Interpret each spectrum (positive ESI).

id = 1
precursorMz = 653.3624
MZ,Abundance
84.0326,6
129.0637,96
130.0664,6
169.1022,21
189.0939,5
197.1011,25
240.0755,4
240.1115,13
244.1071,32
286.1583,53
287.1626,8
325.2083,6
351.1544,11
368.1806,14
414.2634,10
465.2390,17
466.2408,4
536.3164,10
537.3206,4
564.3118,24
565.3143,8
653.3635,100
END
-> Small ions: 169.1022 C13H13+. No formula scored well. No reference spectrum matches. Retention 65 s.

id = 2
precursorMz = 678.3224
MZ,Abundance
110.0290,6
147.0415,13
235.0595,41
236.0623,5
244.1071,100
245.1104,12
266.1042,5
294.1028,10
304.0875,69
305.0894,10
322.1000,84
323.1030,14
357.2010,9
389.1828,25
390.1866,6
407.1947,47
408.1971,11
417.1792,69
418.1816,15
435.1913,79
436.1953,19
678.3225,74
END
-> Candidate ion formulas, none certain: C37H48N3O7S+ 0.21; C40H44N3O7+ 0.11. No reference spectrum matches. Retention 110 s.

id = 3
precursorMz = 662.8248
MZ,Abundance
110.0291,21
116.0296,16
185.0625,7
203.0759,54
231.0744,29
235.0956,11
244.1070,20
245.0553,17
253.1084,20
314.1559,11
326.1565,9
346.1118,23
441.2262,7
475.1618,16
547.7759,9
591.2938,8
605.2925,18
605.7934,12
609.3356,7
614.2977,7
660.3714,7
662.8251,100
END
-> No formula scored well. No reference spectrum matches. Retention 159 s.

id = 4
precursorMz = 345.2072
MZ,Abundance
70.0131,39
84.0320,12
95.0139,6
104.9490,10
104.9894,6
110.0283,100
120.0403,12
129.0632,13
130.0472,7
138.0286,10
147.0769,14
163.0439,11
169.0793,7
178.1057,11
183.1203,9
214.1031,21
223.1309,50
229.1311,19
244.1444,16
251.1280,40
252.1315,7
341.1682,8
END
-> Small ions: 138.0286 C5H4N3O2+, 95.0139 C5H3O2+. No formula scored well. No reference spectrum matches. Retention 262 s.

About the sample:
Organism: Paenibacillus peoriae
Mass spectrometer: impact HD
Setting: growth temperature 28 C
Medium: DSMZ medium 535
Strain: DSM 8320
Extract: methanol
Project: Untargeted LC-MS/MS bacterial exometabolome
